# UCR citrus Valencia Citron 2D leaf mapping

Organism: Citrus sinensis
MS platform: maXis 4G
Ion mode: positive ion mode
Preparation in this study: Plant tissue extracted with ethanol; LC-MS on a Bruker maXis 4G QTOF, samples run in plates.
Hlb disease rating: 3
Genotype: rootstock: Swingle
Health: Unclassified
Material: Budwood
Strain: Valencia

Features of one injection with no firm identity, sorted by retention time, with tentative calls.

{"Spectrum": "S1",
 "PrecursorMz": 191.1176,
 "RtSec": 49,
 "ms2": [[84.9580, 74], [148.0757, 156, "C9H10NO+ (loss of C2H5N)"], [160.0753, 1000, "C10H10NO+ (loss of CH5N)"], [187.1025, 47], [191.1179, 560, "C11H15N2O+ precursor"]]}
Assignment: Ion C11H15N2O+, likely [M+H]+ of C11H14N2O; structure open. Class: Indoles and derivatives. A better scan would help confirm this. (p = 0.93).
Chance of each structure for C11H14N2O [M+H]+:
- N-Methylserotonin, CNCCc1c[nH]c2ccc(O)cc12 (0.22)
- Norpsilocin, CNCCc1c[nH]c2cccc(O)c12 (0.06)
- alline, CN1CCC2(O)c3ccccc3NC12 (0.04)
- none of these (0.68)

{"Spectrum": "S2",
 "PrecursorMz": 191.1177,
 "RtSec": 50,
 "ms2": [[84.9585, 46], [115.0559, 68], [125.9825, 57], [133.0847, 46], [142.0641, 42, "C10H8N+ (loss of CH7NO)"], [148.0755, 185, "C9H10NO+ (loss of C2H5N)"], [149.0787, 69], [160.0757, 1000, "C10H10NO+ (loss of CH5N)"], [161.0783, 106], [191.1168, 751, "C11H15N2O+ precursor"]]}
Assignment: Ion C11H15N2O+, likely [M+H]+ of C11H14N2O; structure open. A better scan would help confirm this. (p = 0.93).
Chance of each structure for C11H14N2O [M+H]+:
- N-Methylserotonin, CNCCc1c[nH]c2ccc(O)cc12 (0.22)
- Norpsilocin, CNCCc1c[nH]c2cccc(O)c12 (0.06)
- alline, CN1CCC2(O)c3ccccc3NC12 (0.04)
- none of these (0.68)

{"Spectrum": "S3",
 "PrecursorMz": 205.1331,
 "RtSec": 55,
 "ms2": [[115.0514, 43], [146.1795, 51], [160.0500, 34], [160.0761, 827, "C10H10NO+ (loss of C2H7N)"], [161.0765, 109], [172.0289, 46], [188.0561, 59], [190.0341, 43], [193.0393, 56], [205.1331, 1000, "C12H17N2O+ precursor"]]}
Assignment: Ion C12H17N2O+, likely [M+H]+ of C12H16N2O; structure open. Class: Indoles and derivatives. A better scan would help confirm this. (p = 0.91).
Chance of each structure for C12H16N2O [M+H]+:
- Bufotenine, CN(C)CCc1c[nH]c2ccc(O)cc12 (0.26)
- Psilocin, CN(C)CCc1c[nH]c2cccc(O)c12 (0.08)
- none of these (0.66)

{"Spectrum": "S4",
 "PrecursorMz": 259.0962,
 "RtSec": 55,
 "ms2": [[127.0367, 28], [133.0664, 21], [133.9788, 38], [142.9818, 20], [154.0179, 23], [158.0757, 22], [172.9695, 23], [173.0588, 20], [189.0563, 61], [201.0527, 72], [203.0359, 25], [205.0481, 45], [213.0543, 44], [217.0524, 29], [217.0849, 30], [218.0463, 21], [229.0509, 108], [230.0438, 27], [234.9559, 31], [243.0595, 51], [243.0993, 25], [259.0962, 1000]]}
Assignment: The ion is C15H15O4+.

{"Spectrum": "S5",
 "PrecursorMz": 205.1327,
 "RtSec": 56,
 "ms2": [[115.0509, 41], [125.0004, 41], [130.0592, 36], [133.0990, 36], [151.9270, 33], [160.0141, 47], [160.0753, 778, "C10H10NO+ (loss of C2H7N)"], [160.9405, 36], [161.0774, 66], [161.9619, 33], [172.0278, 48], [182.9928, 36], [185.9734, 39], [188.9709, 48], [205.1340, 1000, "C12H17N2O+ precursor"]]}
Assignment: Ion C12H17N2O+, likely [M+H]+ of C12H16N2O; structure open. Class: Indoles and derivatives. (p = 0.79)

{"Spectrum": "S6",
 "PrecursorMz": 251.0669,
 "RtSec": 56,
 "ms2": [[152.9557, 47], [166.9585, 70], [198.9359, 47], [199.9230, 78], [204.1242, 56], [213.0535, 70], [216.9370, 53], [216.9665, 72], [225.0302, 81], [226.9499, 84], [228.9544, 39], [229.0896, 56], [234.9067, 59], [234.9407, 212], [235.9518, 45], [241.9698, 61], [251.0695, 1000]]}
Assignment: The ion is C14H12NaO3+. Another ion of the same compound would help confirm this.

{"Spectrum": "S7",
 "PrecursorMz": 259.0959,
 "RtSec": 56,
 "ms2": [[172.0826, 23], [189.0542, 56, "C11H9O3+ (loss of C4H6O)"], [193.0302, 24], [201.0531, 34, "C12H9O3+ (loss of C3H6O)"], [203.0354, 54, "C11H7O4+ (loss of C4H8)"], [203.0687, 42, "C12H11O3+ (loss of C3H4O)"], [205.0376, 42], [212.0573, 25], [213.0575, 44], [215.0316, 20], [217.0476, 110, "C12H9O4+ (loss of C3H6)"], [217.0829, 32], [227.0689, 106, "C14H11O3+ (loss of CH4O)"], [229.0487, 203, "C13H9O4+ (loss of C2H6)"], [229.0867, 44, "C14H13O3+ (loss of CH2O)"], [230.0570, 42], [231.0593, 54], [234.9440, 56], [243.1058, 30], [244.0707, 60], [254.9504, 20], [259.0959, 1000, "C15H15O4+ precursor"]]}
Assignment: Ion C15H15O4+, likely [M+H]+ of C15H14O4; structure open. (p = 0.82).
Chance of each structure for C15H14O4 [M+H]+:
- 5-Methoxyseselin, COc1cc2c(c3oc(=O)ccc13)C=CC(C)(C)O2 (0.06)
- 6-methoxy-8,8-dimethyl-2H,8H-pyrano[3,2-g]chromen-2-one, COC1=CC(C)(C)Oc2cc3oc(=O)ccc3cc21 (0.04)
- Alloxanthoxyletin, COc1cc2oc(=O)ccc2c2c1C=CC(C)(C)O2 (0.04)
- Xanthoxyletin, COc1c2c(cc3oc(=O)ccc13)OC(C)(C)C=C2 (0.04)
- none of these (0.82)

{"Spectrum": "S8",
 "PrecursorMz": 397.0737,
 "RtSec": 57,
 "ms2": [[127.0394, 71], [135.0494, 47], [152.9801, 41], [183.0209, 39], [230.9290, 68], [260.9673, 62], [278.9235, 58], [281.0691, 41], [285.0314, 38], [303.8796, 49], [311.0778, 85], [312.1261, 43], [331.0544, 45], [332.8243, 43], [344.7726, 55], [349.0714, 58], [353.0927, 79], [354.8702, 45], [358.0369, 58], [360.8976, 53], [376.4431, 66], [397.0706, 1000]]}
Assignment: Tentative composition C15H18NaO11+. Another ion of the same compound would help confirm this.
